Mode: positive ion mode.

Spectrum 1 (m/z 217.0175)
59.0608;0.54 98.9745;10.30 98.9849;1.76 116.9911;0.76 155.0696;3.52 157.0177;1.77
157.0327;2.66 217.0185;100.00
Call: Likely inorganic or metal-containing ion. tR 1.0 min.

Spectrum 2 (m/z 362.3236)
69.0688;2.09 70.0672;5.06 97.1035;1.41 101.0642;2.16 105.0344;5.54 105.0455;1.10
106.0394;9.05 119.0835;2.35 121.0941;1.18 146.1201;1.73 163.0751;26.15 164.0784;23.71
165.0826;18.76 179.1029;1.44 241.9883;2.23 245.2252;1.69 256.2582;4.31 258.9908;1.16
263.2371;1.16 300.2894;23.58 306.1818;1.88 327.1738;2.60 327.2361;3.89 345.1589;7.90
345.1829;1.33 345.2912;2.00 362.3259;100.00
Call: Best ion formula, uncertain: C20H44NO4+. tR 1.0 min.

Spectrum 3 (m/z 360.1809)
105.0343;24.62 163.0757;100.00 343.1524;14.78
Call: Tentatively Di(propylene glycol) dibenzoate, CC(COCC(C)OC(=O)c1ccccc1)OC(=O)c1ccccc1 or a related isomer (C20H22O5, [M+NH4]+). tR 1.0 min.
Structure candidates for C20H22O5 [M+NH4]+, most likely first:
0.40 Di(propylene glycol) dibenzoate, CC(COCC(C)OC(=O)c1ccccc1)OC(=O)c1ccccc1
0.08 3-(3-benzoyloxypropoxy)propyl benzoate, O=C(OCCCOCCCOC(=O)c1ccccc1)c1ccccc1
0.04 2-(2-benzoyloxypropoxy)propyl benzoate, CC(COC(=O)c1ccccc1)OCC(C)OC(=O)c1ccccc1
0.03 2-(1-benzoyloxypropan-2-yloxy)propyl benzoate, CC(COC(=O)c1ccccc1)OC(C)COC(=O)c1ccccc1
0.45 not listed
Fragment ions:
343.1524: C20H23O5+ (NH3 lost)
163.0757: C10H11O2+ (C10H15NO3 lost)
105.0343: C7H5O+

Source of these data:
Species: Mus musculus
Health: diabetic
Method: positive ion mode
Genotype: db/db diabetic
Material: Sciatic Nerve
Dataset: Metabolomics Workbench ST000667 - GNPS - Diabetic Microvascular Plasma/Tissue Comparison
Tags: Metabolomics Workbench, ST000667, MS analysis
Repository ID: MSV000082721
